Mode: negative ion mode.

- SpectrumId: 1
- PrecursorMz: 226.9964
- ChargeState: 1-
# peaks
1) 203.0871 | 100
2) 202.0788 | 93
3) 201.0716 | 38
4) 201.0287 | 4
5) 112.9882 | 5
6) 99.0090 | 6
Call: Tentative composition C6H8ClO7-. This ion alone may not settle the call. Some main peaks are unassigned, so the spectrum may be mixed. Retention 1.9 min. Collision energy 40.

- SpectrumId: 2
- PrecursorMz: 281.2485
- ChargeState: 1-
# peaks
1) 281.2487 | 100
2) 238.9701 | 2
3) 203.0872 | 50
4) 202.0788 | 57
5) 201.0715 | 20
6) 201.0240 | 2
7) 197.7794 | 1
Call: Composition C18H33O2-; not identified further. Some main peaks are unassigned, so the spectrum may be mixed. Retention 1.9 min. Collision energy 40.

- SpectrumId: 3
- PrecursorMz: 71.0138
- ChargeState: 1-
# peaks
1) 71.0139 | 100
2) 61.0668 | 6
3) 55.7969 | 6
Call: Composition C3H3O2-; not identified further. May be an in-source fragment. Retention 1.9 min. Collision energy 30.

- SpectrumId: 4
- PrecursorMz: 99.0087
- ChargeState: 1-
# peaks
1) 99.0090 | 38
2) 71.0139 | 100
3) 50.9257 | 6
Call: Mass differences fit CO to 71.0139. Likely formula C4H4O3 ([M-H]-, ion C4H3O3-). A better scan would help confirm this. (p = 0.72). Retention 1.9 min. Collision energy 40.
Structure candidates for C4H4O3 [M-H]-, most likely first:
Succinic anhydride, O=C1CCC(=O)O1, p=0.09
2-formylprop-2-enoic acid, C=C(C=O)C(=O)O (in silico), p=0.03
other, p=0.88

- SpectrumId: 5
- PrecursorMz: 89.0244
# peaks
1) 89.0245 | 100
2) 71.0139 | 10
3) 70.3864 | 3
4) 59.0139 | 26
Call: Mass differences fit H2O to 71.0139, CH2O to 59.0139. Likely formula C3H6O3 ([M-H]-, ion C3H5O3-). (p = 0.98). Retention 1.9 min. Collision energy 30.
Structure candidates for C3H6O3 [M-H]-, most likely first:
Glyceraldehyde, O=CC(O)CO, p=0.36
Lactic acid, CC(O)C(=O)O, p=0.08
3-hydroxypropionic acid, O=C(O)CCO, p=0.05
3-(hydroxymethyl)oxiran-2-ol, OCC1OC1O, p=0.04
other, p=0.47

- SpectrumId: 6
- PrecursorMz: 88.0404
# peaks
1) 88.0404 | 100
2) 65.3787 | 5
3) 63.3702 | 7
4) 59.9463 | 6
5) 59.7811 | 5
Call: Composition C3H6NO2-; not identified further. A better scan would help confirm this. Retention 1.9 min. Collision energy 40.

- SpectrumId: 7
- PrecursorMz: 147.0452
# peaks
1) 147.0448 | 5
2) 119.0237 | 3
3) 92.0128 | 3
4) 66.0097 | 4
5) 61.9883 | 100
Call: Tentative composition C9H7O2-. Some main peaks are unassigned, so the spectrum may be mixed. The spectrum may be mixed. Retention 2.0 min. Collision energy 40.

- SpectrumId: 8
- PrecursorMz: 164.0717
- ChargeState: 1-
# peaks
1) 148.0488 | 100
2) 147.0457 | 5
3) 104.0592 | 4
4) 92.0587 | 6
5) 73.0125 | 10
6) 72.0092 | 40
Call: Composition C9H10NO2-; not identified further. Some main peaks are unassigned, so the spectrum may be mixed. Retention 2.0 min. Collision energy 40.

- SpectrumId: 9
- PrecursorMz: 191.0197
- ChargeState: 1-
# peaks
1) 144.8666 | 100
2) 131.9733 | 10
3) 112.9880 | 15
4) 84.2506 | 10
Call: Tentative composition C6H7O7-. Some main peaks are unassigned, so the spectrum may be mixed. Retention 2.0 min. Collision energy 30.

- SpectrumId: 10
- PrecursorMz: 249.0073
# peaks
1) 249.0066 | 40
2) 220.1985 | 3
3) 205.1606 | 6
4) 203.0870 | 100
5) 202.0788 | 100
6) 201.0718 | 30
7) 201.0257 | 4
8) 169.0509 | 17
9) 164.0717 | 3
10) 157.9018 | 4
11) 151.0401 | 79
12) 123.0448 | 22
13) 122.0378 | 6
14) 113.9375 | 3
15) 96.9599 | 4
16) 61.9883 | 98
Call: Mass differences fit SO3 to 169.0509. Fragments with one fitting formula: 169.0509 C8H9O4-, 123.0448 C7H7O2-. Retention 2.0 min. Collision energy 40.

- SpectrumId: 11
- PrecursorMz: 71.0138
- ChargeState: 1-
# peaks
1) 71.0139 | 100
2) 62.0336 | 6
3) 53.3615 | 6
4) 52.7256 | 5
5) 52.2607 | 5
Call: Composition C3H3O2-; not identified further. May be an in-source fragment. Retention 2.0 min. Collision energy 30.

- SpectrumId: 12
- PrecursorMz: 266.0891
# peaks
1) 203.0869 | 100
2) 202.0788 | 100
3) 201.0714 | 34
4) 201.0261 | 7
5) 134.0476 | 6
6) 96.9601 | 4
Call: Tentative composition C10H12N5O4-. Some main peaks are unassigned, so the spectrum may be mixed. Retention 2.0 min. Collision energy 50.

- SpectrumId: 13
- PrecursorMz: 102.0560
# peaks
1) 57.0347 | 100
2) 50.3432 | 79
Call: Mass differences fit CH3NO to 57.0347. Likely formula C4H9NO2 ([M-H]-, ion C4H8NO2-). A better scan would help confirm this. (p = 0.84). Retention 2.0 min. Collision energy 50.

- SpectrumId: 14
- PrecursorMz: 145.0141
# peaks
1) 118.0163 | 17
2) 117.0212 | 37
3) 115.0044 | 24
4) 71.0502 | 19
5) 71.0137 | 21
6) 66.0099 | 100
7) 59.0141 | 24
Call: Composition C5H5O5-; not identified further. The spectrum may be mixed. Retention 2.0 min. Collision energy 40.

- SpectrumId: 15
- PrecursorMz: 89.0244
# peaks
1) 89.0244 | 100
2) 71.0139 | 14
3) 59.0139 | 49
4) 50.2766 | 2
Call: Mass differences fit H2O to 71.0139, CH2O to 59.0139. Likely formula C3H6O3 ([M-H]-, ion C3H5O3-). (p = 0.99). Retention 2.0 min. Collision energy 30.
Structure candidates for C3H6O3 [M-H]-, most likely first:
Glyceraldehyde, O=CC(O)CO, p=0.35
3-hydroxypropionic acid, O=C(O)CCO, p=0.16
Lactic acid, CC(O)C(=O)O, p=0.05
other, p=0.44

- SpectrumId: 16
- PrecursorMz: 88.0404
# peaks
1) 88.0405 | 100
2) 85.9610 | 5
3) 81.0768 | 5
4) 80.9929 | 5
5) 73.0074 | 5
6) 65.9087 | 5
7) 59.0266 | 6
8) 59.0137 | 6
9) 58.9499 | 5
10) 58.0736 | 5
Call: Likely formula C3H7NO2 ([M-H]-, ion C3H6NO2-). Retention 2.0 min. Collision energy 40.

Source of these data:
Instrument: Thermo Orbitrap Exploris 120
Run type: pooled QC
This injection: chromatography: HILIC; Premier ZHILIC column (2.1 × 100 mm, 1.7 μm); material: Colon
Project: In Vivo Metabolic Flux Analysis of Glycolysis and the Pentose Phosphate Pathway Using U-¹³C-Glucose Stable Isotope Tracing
